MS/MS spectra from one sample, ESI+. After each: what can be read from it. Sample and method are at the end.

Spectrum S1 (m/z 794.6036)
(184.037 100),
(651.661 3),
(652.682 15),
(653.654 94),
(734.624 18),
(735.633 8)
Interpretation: Best ion formula, uncertain: C46H85NO7P+. This scan alone may not settle the call. Retention time: 3392 s.

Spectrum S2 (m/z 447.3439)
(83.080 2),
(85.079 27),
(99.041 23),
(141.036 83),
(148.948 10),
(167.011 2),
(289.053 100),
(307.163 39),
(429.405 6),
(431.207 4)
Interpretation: Best ion formula, uncertain: C28H47O4+. This scan alone may not settle the call. Some main peaks are unassigned, so the spectrum may be mixed. Retention time: 3387 s.

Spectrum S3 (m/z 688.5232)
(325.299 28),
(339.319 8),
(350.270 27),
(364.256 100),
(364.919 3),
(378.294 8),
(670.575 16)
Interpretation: The ion is C38H75NO7P+. This scan alone may not settle the call. Retention time: 3387 s.

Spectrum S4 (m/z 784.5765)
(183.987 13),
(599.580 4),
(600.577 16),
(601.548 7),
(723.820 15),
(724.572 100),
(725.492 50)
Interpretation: Best ion formula, uncertain: C44H83NO8P+. This scan alone may not settle the call. Retention time: 3365 s.

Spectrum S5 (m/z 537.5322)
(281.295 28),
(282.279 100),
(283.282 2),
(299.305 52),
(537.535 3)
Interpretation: [M+H]+ of C34H68N2O2; probably N-[2-(hexadecanoylamino)ethyl]hexadecanamide, CCCCCCCCCCCCCCCC(=O)NCCNC(=O)CCCCCCCCCCCCCCC or a near isomer. Retention time: 3445 s.
Structure candidates for C34H68N2O2 [M+H]+, most likely first: N-[2-(hexadecanoylamino)ethyl]hexadecanamide, CCCCCCCCCCCCCCCC(=O)NCCNC(=O)CCCCCCCCCCCCCCC 73% | 2-hexyl-N-[2-(2-hexyldecanoylamino)ethyl]decanamide, CCCCCCCCC(CCCCCC)C(=O)NCCNC(=O)C(CCCCCC)CCCCCCCC 4% | something else 23%
Peak assignments: 281.295 = C18H37N2+ | 282.279 = C18H36NO+ | 299.305 = C18H39N2O+ | 537.535 = C34H69N2O2+ precursor

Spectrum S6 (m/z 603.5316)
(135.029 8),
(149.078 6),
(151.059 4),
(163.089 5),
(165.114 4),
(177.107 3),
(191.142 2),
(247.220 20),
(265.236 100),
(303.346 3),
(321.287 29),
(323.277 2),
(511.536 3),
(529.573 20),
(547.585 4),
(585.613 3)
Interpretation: Best ion formula, uncertain: C39H71O4+. This scan alone may not settle the call. Some main peaks are unassigned, so the spectrum may be mixed. Retention time: 3382 s.

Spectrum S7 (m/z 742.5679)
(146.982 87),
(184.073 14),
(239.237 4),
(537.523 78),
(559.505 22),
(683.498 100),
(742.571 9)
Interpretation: Best ion formula, uncertain: C40H82NNaO7P+. Likely class: Glycerophospholipids. Retention time: 3431 s.
Peak assignments: 146.982 = C2H5NaO4P+ | 537.523 = C35H69O3+ | 683.498 = C37H73NaO7P+ | 742.571 = C40H82NNaO7P+ precursor

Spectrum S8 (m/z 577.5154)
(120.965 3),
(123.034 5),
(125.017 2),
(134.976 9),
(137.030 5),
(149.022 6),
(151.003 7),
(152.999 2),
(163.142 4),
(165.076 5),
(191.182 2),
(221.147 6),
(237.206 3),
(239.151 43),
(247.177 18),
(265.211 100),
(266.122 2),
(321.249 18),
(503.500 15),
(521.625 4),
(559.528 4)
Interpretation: Best ion formula, uncertain: C37H69O4+. This scan alone may not settle the call. Some main peaks are unassigned, so the spectrum may be mixed. Retention time: 3362 s.

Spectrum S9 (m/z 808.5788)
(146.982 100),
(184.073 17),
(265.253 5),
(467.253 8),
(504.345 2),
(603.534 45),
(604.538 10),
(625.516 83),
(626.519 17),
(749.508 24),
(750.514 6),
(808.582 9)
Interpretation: The ion is C44H84NNaO8P+. Retention time: 3349 s.
Peak assignments: 146.982 = C2H5NaO4P+ | 265.253 = C18H33O+ | 467.253 = C23H41NaO6P+ | 749.508 = C41H75NaO8P+ | 808.582 = C44H84NNaO8P+ precursor

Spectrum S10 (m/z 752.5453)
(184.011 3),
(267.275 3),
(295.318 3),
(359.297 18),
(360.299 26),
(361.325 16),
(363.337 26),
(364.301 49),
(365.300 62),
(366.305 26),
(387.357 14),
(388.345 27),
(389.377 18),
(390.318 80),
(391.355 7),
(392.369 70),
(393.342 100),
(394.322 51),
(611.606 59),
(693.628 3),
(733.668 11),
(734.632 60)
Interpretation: Best ion formula, uncertain: C43H77NO7P+. The selected precursor is its M+2 isotope peak. Retention time: 3404 s.

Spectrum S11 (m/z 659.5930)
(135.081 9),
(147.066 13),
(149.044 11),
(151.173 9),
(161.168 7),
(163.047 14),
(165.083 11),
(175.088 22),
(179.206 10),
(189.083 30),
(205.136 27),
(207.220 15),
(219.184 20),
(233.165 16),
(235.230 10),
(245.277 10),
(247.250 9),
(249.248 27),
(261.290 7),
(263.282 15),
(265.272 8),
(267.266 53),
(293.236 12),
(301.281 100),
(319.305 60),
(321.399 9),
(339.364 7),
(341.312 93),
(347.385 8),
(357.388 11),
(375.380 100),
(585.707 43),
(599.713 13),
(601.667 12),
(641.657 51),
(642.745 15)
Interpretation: Best ion formula, uncertain: C43H79O4+. Retention time: 3390 s.

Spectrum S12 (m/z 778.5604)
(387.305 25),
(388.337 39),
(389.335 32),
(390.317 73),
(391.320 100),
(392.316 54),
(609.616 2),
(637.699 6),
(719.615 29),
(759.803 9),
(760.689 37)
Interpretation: Best ion formula, uncertain: C45H79NO7P+. The selected precursor is its M+2 isotope peak. Retention time: 3363 s.

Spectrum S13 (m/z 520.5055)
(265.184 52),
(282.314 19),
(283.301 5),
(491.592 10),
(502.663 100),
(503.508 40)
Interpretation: The ion is C34H66NO2+. This scan alone may not settle the call. Retention time: 3360 s.

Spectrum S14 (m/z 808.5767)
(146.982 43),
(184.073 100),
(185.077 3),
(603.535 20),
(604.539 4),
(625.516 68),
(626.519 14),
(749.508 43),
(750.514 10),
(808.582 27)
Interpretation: Best ion formula, uncertain: C44H84NNaO8P+. Likely class: Glycerophospholipids. This scan alone may not settle the call. Retention time: 3412 s.
Peak assignments: 146.982 = C2H5NaO4P+ | 603.535 = C39H71O4+ | 749.508 = C41H75NaO8P+ | 808.582 = C44H84NNaO8P+ precursor

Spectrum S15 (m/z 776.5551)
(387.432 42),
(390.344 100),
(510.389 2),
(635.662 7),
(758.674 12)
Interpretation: Best ion formula, uncertain: C45H79NO7P+. This scan alone may not settle the call. Retention time: 3357 s.

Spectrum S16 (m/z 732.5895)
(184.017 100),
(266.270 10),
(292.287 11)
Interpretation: Best ion formula, uncertain: C41H83NO7P+. This scan alone may not settle the call. Retention time: 3355 s.

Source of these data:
Source: Homo sapiens
MS platform: LTQ Orbitrap Velos
Method: lipidomics, positive mode
Material: Calu-3 2B4 cells
Treatment: mock infection
Time: 12 hours
Study: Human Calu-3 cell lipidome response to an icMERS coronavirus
